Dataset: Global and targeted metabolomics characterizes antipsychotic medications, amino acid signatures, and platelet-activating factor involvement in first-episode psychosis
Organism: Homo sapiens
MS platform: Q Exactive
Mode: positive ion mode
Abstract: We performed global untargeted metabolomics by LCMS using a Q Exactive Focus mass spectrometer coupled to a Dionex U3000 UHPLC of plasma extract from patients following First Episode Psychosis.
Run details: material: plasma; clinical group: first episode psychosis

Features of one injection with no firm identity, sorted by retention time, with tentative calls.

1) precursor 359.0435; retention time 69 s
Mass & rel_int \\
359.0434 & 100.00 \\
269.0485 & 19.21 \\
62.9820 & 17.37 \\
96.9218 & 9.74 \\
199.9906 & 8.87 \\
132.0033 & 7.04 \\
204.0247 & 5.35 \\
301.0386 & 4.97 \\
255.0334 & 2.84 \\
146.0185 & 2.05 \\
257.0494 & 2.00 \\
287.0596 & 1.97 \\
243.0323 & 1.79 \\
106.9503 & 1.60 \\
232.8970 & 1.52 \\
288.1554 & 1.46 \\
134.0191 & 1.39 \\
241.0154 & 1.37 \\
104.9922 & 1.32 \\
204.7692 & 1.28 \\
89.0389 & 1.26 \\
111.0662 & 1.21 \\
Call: By mass alone: 111.0662 C4H7N4+, 89.0389 C7H5+. No confident formula. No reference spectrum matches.

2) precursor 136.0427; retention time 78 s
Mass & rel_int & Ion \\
119.0162 & 100.00 & C4H7O2S+ (NH3 lost) \\
73.0284 & 40.89 & C3H5O2+ (CH5NS lost) \\
77.0056 & 20.32 & C2H5OS+ (C2H5NO lost) \\
74.9901 & 13.00 & C2H3OS+ (C2H7NO lost) \\
90.0371 & 10.94 & C3H8NS+ (CH2O2 lost) \\
55.0182 & 8.57 & C3H3O+ (CH7NOS lost) \\
Call: [M+H]+ of C4H9NO2S, probably Methylcysteine, CSCC(N)C(=O)O.
Ranked candidates for C4H9NO2S [M+H]+: Methylcysteine, CSCC(N)C(=O)O: 0.84 | none of these: 0.16

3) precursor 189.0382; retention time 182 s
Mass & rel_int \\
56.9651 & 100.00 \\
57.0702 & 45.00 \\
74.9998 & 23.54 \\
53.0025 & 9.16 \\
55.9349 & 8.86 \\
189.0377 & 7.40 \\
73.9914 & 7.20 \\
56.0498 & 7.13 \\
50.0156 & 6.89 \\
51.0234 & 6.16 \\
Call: Ion formula C6H6N4NaO2+; adduct and structure open. Another ion of the same compound would help confirm this. Much of the strong signal is not assigned to this ion.

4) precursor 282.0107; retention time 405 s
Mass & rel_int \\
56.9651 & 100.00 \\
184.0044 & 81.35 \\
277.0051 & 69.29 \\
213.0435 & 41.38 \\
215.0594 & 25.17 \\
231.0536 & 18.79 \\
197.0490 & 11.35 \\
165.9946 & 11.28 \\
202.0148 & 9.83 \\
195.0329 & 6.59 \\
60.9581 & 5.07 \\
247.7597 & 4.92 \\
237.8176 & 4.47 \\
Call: Likely calcium adduct ion: CaC10H12NO4S+.

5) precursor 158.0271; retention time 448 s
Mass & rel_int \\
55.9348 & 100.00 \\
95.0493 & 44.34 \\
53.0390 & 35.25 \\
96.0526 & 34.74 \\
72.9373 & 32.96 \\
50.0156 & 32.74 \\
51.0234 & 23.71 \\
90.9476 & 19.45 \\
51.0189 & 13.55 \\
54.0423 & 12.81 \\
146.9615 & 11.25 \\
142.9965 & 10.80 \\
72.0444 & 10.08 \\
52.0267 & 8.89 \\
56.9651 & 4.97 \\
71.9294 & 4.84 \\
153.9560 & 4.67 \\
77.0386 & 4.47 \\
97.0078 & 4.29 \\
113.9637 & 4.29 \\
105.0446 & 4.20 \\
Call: Ion formula C6H8NO2S+; adduct and structure open. This scan alone may not settle the call. Much of the strong signal is not assigned to this ion.

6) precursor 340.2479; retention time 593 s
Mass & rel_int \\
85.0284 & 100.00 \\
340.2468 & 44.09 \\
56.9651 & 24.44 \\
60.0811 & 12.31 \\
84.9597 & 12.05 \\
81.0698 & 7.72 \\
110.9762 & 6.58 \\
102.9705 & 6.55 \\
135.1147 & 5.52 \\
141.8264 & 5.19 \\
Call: By mass alone: 85.0284 C4H5O2+, 81.0698 C6H9+, 60.0811 C3H10N+. Commonly read as 85.0284 (the acylcarnitine marker), though other structures fit. Candidate ion formulas, none certain: C19H34NO4+ (47% of fragment height). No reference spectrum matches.

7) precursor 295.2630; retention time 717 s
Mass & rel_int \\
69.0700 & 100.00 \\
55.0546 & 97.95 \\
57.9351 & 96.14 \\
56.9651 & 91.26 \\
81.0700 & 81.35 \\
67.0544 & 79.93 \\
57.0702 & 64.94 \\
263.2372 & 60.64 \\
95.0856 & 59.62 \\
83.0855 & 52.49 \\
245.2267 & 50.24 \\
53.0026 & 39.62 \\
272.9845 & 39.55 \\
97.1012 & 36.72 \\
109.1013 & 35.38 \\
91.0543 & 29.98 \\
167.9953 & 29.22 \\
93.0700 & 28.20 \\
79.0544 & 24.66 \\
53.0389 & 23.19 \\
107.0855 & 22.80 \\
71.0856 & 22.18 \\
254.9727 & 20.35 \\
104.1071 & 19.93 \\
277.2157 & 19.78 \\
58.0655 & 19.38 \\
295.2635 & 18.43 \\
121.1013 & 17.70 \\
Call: Mass differences fit CH4O to 263.2372. By mass alone: 121.1013 C9H13+, 109.1013 C8H13+, 107.0855 C8H11+, 97.1012 C7H13+, 95.0856 C7H11+, 93.0700 C7H9+, 91.0543 C7H7+, 83.0855 C6H11+, 81.0700 C6H9+, 79.0544 C6H7+, 71.0856 C5H11+, 69.0700 C5H9+, 67.0544 C5H7+, 58.0655 C3H8N+, 57.0702 C4H9+, 55.0546 C4H7+, 53.0389 C4H5+. Commonly read as 91.0543 (benzyl or tropylium), though other structures fit. No confident formula. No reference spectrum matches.

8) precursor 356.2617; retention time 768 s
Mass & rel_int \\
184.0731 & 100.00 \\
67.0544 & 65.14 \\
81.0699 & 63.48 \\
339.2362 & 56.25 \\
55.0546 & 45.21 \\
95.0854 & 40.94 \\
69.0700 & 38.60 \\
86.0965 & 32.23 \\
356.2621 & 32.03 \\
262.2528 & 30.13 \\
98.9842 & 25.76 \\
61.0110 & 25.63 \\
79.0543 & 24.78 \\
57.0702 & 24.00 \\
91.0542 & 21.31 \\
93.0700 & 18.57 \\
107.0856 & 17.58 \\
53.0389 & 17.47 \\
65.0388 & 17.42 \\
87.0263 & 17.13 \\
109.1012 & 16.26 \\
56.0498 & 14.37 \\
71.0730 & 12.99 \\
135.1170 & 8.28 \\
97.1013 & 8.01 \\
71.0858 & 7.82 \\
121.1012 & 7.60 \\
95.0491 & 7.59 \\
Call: Mass differences fit NH3 to 339.2362. By mass alone: 135.1170 C10H15+, 121.1012 C9H13+, 109.1012 C8H13+, 107.0856 C8H11+, 97.1013 C7H13+, 95.0854 C7H11+, 95.0491 C6H7O+, 93.0700 C7H9+, 91.0542 C7H7+, 86.0965 C5H12N+, 81.0699 C6H9+, 79.0543 C6H7+, 71.0858 C5H11+, 69.0700 C5H9+, 67.0544 C5H7+, 65.0388 C5H5+, 57.0702 C4H9+, 56.0498 C3H6N+, 55.0546 C4H7+, 53.0389 C4H5+. Commonly read as 91.0542 (benzyl or tropylium), though other structures fit. No confident formula. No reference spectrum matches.

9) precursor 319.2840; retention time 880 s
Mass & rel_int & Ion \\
89.0596 & 100.00 &  \\
57.0703 & 57.42 & C4H9+ \\
151.0968 & 44.63 & C6H15O4+ \\
56.9652 & 32.93 &  \\
71.0857 & 17.35 & C5H11+ \\
255.0091 & 12.21 &  \\
133.0863 & 11.91 &  \\
307.2359 & 9.55 &  \\
314.0425 & 8.91 &  \\
126.8284 & 8.05 &  \\
91.0548 & 7.74 & C7H7+ \\
52.9998 & 6.32 &  \\
Call: Likely Triethylene Glycol Monododecyl Ether, CCCCCCCCCCCCOCCOCCOCCO or a close isomer (C18H38O4, [M+H]+).
Ranked candidates for C18H38O4 [M+H]+: Triethylene Glycol Monododecyl Ether, CCCCCCCCCCCCOCCOCCOCCO: 0.73 | none of these: 0.27
